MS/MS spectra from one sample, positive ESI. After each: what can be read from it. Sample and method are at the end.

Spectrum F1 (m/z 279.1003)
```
56.0500=1678 (C3H6N+)
84.0445=4756 (C4H6NO+)
104.0529=7451 (C4H10NS+)
104.1070=5371 (C5H14NO+)
120.0809=1802 (C8H10N+)
130.0501=2566 (C5H8NO3+)
133.0320=6167 (C5H9O2S+)
150.0584=10000 (C5H12NO2S+)
221.0185=7456
279.1005=1522 (C10H19N2O5S+ (precursor))
```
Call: Tentatively gamma-Glutamylmethionine, CSCCC(NC(=O)CCC(N)C(=O)O)C(=O)O (C10H18N2O5S, [M+H]+). Likely class: Carboxylic acids and derivatives. Elutes at 0.6 min.
Ranked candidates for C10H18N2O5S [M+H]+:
gamma-Glutamylmethionine, CSCCC(NC(=O)CCC(N)C(=O)O)C(=O)O: 64%
other: 36%

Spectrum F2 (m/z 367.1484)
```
144.0809=4705 (C10H10N+)
156.0808=3940 (C11H10N+)
184.0758=2754 (C12H10NO+)
188.0708=3901 (C11H10NO2+)
202.0867=3625 (C12H12NO2+)
229.0970=6025 (C13H13N2O2+)
230.0810=10000 (C13H12NO3+)
247.1075=5498 (C13H15N2O3+)
332.1181=2688
367.1503=3650 (C17H23N2O7+ (precursor))
```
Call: Likely 1-beta-D-Glucopyranosyl-L-tryptophan, NC(Cc1cn(C2OC(CO)C(O)C(O)C2O)c2ccccc12)C(=O)O or a close isomer (C17H22N2O7, [M+H]+). Elutes at 0.6 min.
Ranked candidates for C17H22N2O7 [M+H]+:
Tryptophan 2-C-mannoside, NC(Cc1c(C2OC(CO)C(O)C(O)C2O)[nH]c2ccccc12)C(=O)O: 30%
O=C(O)C1Cc2c([nH]c3ccccc23)C(C(O)C(O)C(O)C(O)CO)N1: 12%
1-beta-D-Glucopyranosyl-L-tryptophan, NC(Cc1cn(C2OC(CO)C(O)C(O)C2O)c2ccccc12)C(=O)O: 10%
other: 48%

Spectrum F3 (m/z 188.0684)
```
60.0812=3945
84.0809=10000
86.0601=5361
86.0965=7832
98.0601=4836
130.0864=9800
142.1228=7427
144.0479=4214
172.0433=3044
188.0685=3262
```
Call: Best ion formula, uncertain: C9H11NNaO2+. Another ion of the same compound would help confirm this. Much of the strong signal is not assigned to this ion. Elutes at 0.6 min.

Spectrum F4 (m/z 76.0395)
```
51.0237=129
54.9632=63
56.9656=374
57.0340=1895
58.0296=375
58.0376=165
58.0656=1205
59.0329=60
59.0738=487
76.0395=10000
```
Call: Composition C2H6NO2+; not identified further. Elutes at 0.5 min.

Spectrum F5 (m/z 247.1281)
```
72.0810=10000 (C4H10N+)
84.0445=4270 (C4H6NO+)
85.0285=792 (C4H5O2+)
118.0863=9668 (C5H12NO2+)
119.0900=598
130.0501=2194 (C5H8NO3+)
156.1020=621 (C8H14NO2+ (loss of C2H5NO3))
184.0970=3044 (C9H14NO3+ (loss of CH5NO2))
230.1020=2629 (C10H16NO5+ (loss of NH3))
247.1288=2312 (C10H19N2O5+ (precursor))
```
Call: Tentatively gamma-glutamylvaline, CC(C)C(NC(=O)CCC(N)C(=O)O)C(=O)O (C10H18N2O5, [M+H]+). Likely class: Carboxylic acids and derivatives. Elutes at 0.6 min.
Ranked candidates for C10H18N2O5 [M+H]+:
gamma-glutamylvaline, CC(C)C(NC(=O)CCC(N)C(=O)O)C(=O)O: 70%
2-amino-5-[[(1S)-1-carboxybutyl]amino]-5-oxopentanoic acid, CCCC(NC(=O)CCC(N)C(=O)O)C(=O)O: 4%
other: 26%

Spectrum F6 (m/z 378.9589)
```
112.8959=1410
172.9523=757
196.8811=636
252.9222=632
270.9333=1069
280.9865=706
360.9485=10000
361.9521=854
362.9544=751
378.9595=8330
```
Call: Reads as inorganic or metal-containing ion. Elutes at 0.5 min.

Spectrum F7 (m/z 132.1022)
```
69.0702=321
74.0239=1954 (C2H4NO2+ (loss of C4H10))
86.0965=10000 (C5H12N+ (loss of CH2O2))
87.0553=221
87.0997=640
88.0393=1449 (C3H6NO2+ (loss of C3H8))
90.0550=4797 (C3H8NO2+ (loss of C3H6))
103.0542=328
116.0343=233
132.1021=342 (C6H14NO2+ (precursor))
```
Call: [M+H]+ of C6H13NO2; a weak lead is Leucine, CC(C)CC(N)C(=O)O or something close to it. Likely class: Carboxylic acids and derivatives. Elutes at 0.6 min.
Ranked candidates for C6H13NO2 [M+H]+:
Leucine, CC(C)CC(N)C(=O)O: 63%
Isoleucine, CCC(C)C(N)C(=O)O: 5%
other: 32%

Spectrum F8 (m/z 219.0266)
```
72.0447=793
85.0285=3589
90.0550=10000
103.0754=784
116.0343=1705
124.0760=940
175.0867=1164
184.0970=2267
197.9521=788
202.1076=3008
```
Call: Best ion formula, uncertain: C6H12KO6+. This scan alone may not settle the call. Much of the strong signal is not assigned to this ion. Elutes at 0.5 min.

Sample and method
Sample origin: Mus musculus
Instrument: Q-Exactive
Preparation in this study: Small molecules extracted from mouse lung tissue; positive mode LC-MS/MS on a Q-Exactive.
Setting: On counter
Medium: high-fat diet
Time: 4 weeks
Material: lung tissue
Genotype: LDLR knockout
Treatment: air control
Method: positive mode LC-MS/MS, Q-Exactive
Latitude and longitude as deposited: 32.84 N, 117.26 W
Data set: Mouse Lung Tissue Extract
Accession: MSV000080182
